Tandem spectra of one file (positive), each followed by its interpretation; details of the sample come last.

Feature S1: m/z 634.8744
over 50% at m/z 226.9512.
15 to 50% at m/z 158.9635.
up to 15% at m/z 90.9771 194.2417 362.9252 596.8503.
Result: Likely inorganic or metal-containing ion. Elutes at 1.8 min.

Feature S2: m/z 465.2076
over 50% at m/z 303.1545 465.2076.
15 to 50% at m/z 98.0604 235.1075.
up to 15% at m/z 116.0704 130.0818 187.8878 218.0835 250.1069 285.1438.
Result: Tentatively COC1=C(NC(CCC(N)=O)COC2OC(CO)C(O)C(O)C2O)CC(O)(CO)CC1=O or a related isomer (C19H32N2O11, [M+H]+). Elutes at 1.9 min.
Annotated peaks: m/z 98.0604 C5H8NO+; m/z 116.0704 C5H10NO2+; m/z 235.1075 C12H15N2O3+; m/z 250.1069 C13H16NO4+; m/z 285.1438 C13H21N2O5+; m/z 303.1545 C13H23N2O6+; m/z 465.2076 C19H33N2O11+ (precursor)
Chance of each structure for C19H32N2O11 [M+H]+: 38% COC1=C(NC(CCC(N)=O)COC2OC(CO)C(O)C(O)C2O)CC(O)(CO)CC1=O; 18% COC1=C(NC(CCC(N)=O)COC2C(CO)OC(O)C(O)C2O)CC(O)(CO)CC1=O; 3% COC1=C(NC(CO)CCC(N)=O)CC(CO)(OC2C(CO)OC(O)C(O)C2O)CC1=O; 41% something else

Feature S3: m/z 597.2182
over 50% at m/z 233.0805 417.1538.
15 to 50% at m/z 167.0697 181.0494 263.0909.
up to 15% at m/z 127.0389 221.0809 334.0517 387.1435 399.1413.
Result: Tentatively COc1cc(C(=O)C2COC(c3cc(OC)c(OC4OC(CO)C(O)C(O)C4O)c(OC)c3)C2CO)cc(OC)c1O or a related isomer (C28H36O14, [M+H]+). Class: Lignan glycosides. Elutes at 4.6 min.
Annotated peaks: m/z 127.0389 C6H7O3+; m/z 167.0697 C9H11O3+; m/z 181.0494 C9H9O4+; m/z 221.0809 C12H13O4+; m/z 233.0805 C13H13O4+; m/z 263.0909 C14H15O5+; m/z 387.1435 C21H23O7+; m/z 417.1538 C22H25O8+

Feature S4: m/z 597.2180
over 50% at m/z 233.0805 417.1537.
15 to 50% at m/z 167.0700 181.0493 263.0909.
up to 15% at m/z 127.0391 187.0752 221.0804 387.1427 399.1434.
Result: Tentatively COc1cc(C(=O)C2COC(c3cc(OC)c(OC4OC(CO)C(O)C(O)C4O)c(OC)c3)C2CO)cc(OC)c1O or a related isomer (C28H36O14, [M+H]+). Class: Lignan glycosides. Elutes at 4.6 min.
Annotated peaks: m/z 127.0391 C6H7O3+; m/z 167.0700 C9H11O3+; m/z 181.0493 C9H9O4+; m/z 187.0752 C12H11O2+; m/z 221.0804 C12H13O4+; m/z 233.0805 C13H13O4+; m/z 263.0909 C14H15O5+; m/z 387.1427 C21H23O7+; m/z 399.1434 C22H23O7+; m/z 417.1537 C22H25O8+

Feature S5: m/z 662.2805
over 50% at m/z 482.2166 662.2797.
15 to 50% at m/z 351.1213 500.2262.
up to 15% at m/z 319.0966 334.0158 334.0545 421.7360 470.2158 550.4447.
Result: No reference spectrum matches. Formula: undetermined. Mass differences fit C6H10O5 to 500.2262, C6H12O6 to 482.2166. Elutes at 4.6 min.

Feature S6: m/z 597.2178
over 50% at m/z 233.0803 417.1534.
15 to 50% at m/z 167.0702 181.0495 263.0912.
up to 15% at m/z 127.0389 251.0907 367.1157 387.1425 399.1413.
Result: Tentatively COc1cc(C(=O)C2COC(c3cc(OC)c(OC4OC(CO)C(O)C(O)C4O)c(OC)c3)C2CO)cc(OC)c1O or a related isomer (C28H36O14, [M+H]+). Elutes at 4.6 min.
Annotated peaks: m/z 127.0389 C6H7O3+; m/z 167.0702 C9H11O3+; m/z 181.0495 C9H9O4+; m/z 233.0803 C13H13O4+; m/z 251.0907 C13H15O5+; m/z 263.0912 C14H15O5+; m/z 387.1425 C21H23O7+; m/z 417.1534 C22H25O8+

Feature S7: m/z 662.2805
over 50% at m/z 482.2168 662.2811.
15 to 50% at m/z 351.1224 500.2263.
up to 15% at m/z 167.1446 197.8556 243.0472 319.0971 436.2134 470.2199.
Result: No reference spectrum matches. Tentative formulas, best first: C33H44NO13+, score 0.45. Mass differences fit C6H10O5 to 500.2263, C6H12O6 to 482.2168. Elutes at 4.6 min.

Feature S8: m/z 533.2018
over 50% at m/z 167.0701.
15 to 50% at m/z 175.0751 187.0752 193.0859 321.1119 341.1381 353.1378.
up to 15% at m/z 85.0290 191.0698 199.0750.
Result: Tentatively COc1cc(C2Oc3c(OC)cc(C=CCO)cc3C2COC2OC(CO)C(O)C(O)C2O)cc(OC)c1O or a related isomer (C27H34O12, [M+H-H2O]+). Elutes at 4.7 min.
Annotated peaks: m/z 85.0290 C4H5O2+; m/z 167.0701 C9H11O3+; m/z 175.0751 C11H11O2+; m/z 187.0752 C12H11O2+; m/z 191.0698 C11H11O3+; m/z 193.0859 C11H13O3+; m/z 199.0750 C13H11O2+; m/z 321.1119 C20H17O4+; m/z 341.1381 C20H21O5+; m/z 353.1378 C21H21O5+

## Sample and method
Sample origin: Verbascum thapsus
Mass spectrometer: Orbitrap Fusion
Study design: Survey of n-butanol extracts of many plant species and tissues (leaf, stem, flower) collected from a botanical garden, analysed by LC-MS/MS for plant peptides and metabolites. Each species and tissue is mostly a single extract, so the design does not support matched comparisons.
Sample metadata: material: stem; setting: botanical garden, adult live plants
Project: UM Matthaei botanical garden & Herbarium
